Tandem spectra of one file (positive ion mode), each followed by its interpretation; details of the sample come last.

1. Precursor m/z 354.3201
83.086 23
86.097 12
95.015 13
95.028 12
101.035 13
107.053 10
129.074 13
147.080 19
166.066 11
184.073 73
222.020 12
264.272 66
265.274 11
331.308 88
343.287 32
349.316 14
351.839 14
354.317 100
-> By mass alone: 86.097 C5H12N+, 83.086 C6H11+. RT = 671 s

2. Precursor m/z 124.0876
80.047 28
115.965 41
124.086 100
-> Ion formula probably C6H10N3+. A better scan would help confirm this. RT = 634 s

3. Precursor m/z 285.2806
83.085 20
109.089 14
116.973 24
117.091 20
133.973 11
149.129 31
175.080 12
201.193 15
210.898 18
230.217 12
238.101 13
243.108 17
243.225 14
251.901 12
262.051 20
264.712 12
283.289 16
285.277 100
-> Ion formula probably C18H37O2+. A better scan would help confirm this. Much of the strong signal is not assigned to this ion. RT = 689 s

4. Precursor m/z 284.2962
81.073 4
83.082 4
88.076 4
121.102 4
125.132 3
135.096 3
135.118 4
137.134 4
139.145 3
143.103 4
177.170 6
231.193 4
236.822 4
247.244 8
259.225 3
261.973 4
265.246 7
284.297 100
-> By mass alone: 88.076 C4H10NO+. RT = 654 s

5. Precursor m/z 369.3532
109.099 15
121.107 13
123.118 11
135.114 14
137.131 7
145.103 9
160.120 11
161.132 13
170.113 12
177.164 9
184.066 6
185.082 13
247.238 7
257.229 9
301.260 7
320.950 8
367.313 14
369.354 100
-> Ion formula probably C27H45+. A better scan would help confirm this. RT = 676 s

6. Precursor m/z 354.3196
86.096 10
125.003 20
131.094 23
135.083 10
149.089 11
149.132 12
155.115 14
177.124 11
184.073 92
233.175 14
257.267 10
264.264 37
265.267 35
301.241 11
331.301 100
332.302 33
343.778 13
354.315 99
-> By mass alone: 149.132 C11H17+, 86.096 C5H12N+. RT = 674 s

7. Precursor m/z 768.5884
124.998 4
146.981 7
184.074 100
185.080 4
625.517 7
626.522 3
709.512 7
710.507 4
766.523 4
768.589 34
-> Probably PC O-36:4, C44H82NO7P, as [M+H]+. Estimated probability 0.89. RT = 690 s.
Assigned peaks: 184.074 C5H15NO4P+; 709.512 C41H74O7P+ (loss of C3H9N); 768.589 C44H83NO7P+ precursor

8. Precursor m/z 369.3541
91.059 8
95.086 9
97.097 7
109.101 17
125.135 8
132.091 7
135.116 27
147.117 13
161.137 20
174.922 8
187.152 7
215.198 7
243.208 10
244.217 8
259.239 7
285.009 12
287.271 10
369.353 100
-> The ion is C27H45+. A better scan would help confirm this. RT = 645 s

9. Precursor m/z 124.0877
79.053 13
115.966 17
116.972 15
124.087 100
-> Ion formula probably C6H10N3+. A better scan would help confirm this. RT = 638 s

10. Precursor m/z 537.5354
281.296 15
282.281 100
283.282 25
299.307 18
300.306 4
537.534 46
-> The ion is C34H69N2O2+. A better scan would help confirm this. RT = 701 s

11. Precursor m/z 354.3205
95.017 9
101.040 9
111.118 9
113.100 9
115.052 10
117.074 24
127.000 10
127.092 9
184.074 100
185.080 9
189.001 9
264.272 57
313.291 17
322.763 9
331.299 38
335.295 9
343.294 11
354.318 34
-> By mass alone: 111.118 C8H15+, 101.040 C8H5+. RT = 657 s

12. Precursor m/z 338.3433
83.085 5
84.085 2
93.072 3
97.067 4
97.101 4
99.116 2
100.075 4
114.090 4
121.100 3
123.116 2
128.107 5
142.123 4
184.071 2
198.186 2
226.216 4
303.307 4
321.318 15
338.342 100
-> Tentatively the lipid FA 22:1 amide (C22H43NO, [M+H]+). RT = 704 s

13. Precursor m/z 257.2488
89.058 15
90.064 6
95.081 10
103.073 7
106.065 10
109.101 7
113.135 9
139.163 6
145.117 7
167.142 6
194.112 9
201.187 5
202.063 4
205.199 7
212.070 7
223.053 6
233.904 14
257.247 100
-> C16H33O2+; most likely C16H32O2 as [M+H]+. No structure assigned. RT = 642 s

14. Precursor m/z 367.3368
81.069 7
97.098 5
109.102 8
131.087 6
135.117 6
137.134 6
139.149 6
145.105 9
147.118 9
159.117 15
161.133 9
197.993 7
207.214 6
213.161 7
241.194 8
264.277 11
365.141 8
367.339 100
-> By mass alone: 161.133 C12H17+, 159.117 C12H15+, 135.117 C10H15+, 109.102 C8H13+, 81.069 C6H9+. RT = 667 s

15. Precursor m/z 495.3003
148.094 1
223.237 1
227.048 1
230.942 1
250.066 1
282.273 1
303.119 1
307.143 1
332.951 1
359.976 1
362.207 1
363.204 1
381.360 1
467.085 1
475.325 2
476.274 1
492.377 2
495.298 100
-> The ion is C29H45NaO3P+. This ion alone may not settle the call. RT = 710 s

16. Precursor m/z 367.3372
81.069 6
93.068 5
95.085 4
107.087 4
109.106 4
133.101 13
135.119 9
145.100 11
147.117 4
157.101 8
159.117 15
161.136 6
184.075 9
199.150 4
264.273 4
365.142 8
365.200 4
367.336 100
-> By mass alone: 159.117 C12H15+, 157.101 C12H13+, 147.117 C11H15+, 133.101 C10H13+, 95.085 C7H11+, 81.069 C6H9+. RT = 666 s

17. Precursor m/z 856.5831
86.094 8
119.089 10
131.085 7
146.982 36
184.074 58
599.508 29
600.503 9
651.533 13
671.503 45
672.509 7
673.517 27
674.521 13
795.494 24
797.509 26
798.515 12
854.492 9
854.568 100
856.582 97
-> Ion formula probably C48H84NNaO8P+. A better scan would help confirm this. Estimated probability 0.72. RT = 716 s.
Assigned peaks: 131.085 C10H11+; 146.982 C2H5NaO4P+; 797.509 C45H75NaO8P+ (loss of C3H9N); 856.582 C48H84NNaO8P+ precursor

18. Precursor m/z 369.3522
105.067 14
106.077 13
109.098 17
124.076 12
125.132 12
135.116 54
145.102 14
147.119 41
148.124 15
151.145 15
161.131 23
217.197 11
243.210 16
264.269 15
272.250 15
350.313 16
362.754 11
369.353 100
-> Ion formula probably C27H45+. RT = 642 s

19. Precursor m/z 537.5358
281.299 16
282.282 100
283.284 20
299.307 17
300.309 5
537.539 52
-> Ion formula probably C34H69N2O2+. A better scan would help confirm this. RT = 704 s

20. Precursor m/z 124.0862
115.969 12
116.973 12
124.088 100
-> Ion formula probably C6H10N3+. A better scan would help confirm this. RT = 669 s

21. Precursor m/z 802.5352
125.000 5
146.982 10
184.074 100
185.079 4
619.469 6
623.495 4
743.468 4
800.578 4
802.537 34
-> Ion formula probably C44H78NNaO8P+. Estimated probability 0.87. RT = 644 s.
Assigned peaks: 146.982 C2H5NaO4P+; 802.537 C44H78NNaO8P+ precursor

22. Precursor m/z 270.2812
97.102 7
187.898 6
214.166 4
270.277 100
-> Ion formula probably C17H36NO+. A better scan would help confirm this. RT = 675 s

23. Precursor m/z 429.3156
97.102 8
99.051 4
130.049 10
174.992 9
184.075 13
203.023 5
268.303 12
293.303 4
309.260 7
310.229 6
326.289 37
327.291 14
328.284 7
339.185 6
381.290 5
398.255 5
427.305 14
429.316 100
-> By mass alone: 130.049 C5H8NO3+, 97.102 C7H13+. RT = 658 s

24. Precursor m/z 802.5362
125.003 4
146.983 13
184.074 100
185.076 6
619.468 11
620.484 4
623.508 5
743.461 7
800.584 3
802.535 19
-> Ion formula probably C44H78NNaO8P+. Class: Glycerophospholipids. Estimated probability 0.87. RT = 645 s.
Assigned peaks: 743.461 C41H69NaO8P+ (loss of C3H9N); 802.535 C44H78NNaO8P+ precursor

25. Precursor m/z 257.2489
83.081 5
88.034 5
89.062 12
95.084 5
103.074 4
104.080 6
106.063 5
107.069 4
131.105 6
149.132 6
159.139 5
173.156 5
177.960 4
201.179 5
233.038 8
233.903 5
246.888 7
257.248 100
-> The ion is C16H33O2+. A better scan would help confirm this. RT = 640 s

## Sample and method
Organism: Mus musculus
Mass spectrometer: maXis
Treatment: poly I:C, no Streptococcus
Material: fetal liver
Project: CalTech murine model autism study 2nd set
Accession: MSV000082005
